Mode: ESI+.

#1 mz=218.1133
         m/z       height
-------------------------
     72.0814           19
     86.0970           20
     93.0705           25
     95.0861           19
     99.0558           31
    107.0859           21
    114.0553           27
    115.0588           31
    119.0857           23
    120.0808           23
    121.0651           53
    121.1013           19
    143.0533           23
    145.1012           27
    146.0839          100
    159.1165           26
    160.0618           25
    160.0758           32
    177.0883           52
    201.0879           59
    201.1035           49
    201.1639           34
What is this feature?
Ion formula C8H16N3O4+; adduct and structure open. A better scan would help confirm this. Some main peaks are unassigned, so the spectrum may be mixed. RT = 4.6 min

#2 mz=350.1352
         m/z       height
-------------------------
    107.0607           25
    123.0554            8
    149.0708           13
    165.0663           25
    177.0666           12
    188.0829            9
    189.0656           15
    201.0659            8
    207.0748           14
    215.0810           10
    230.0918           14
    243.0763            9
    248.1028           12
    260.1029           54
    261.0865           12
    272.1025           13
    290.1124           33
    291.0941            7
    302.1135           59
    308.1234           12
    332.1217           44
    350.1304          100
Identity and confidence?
Neutral losses: C6H10O5 to 188.0829. By mass alone: 149.0708 C8H9N2O+, 123.0554 C6H7N2O+, 107.0607 C6H7N2+. RT = 4.6 min

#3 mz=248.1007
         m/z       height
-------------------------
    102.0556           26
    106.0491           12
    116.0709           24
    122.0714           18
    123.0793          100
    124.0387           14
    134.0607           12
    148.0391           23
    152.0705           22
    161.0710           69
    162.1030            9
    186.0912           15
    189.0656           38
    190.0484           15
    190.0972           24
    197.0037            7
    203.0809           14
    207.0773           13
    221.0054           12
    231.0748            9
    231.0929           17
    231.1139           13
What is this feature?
Tentative composition C10H15N3NaO3+. This ion alone may not settle the call. Estimated probability 0.53. RT = 4.6 min.
Fragment ions: m/z 102.0556 C4H8NO2+; m/z 106.0491 C3H8NO3+; m/z 116.0709 C5H10NO2+; m/z 122.0714 C6H8N3+; m/z 123.0793 C6H9N3+•; m/z 124.0387 C6H6NO2+; m/z 134.0607 C8H8NO+; m/z 148.0391 C8H6NO2+; m/z 152.0705 C8H10NO2+ (loss of C2H5N2NaO); m/z 161.0710 C9H9N2O+ (loss of CH6NNaO2); m/z 162.1030 C9H12N3+ (loss of CH3NaO3); m/z 189.0656 C10H9N2O2+ (loss of H6NNaO); m/z 190.0484 C8H9NNaO3+ (loss of C2H6N2); m/z 190.0972 C10H12N3O+ (loss of H3NaO2); m/z 207.0773 C10H11N2O3+ (loss of H4NNa); m/z 231.0748 C10H12N2NaO3+ (loss of NH3)

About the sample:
MS platform: Q Exactive
Sample metadata: run type: medium control; medium: YMS; extract: methanol
Project: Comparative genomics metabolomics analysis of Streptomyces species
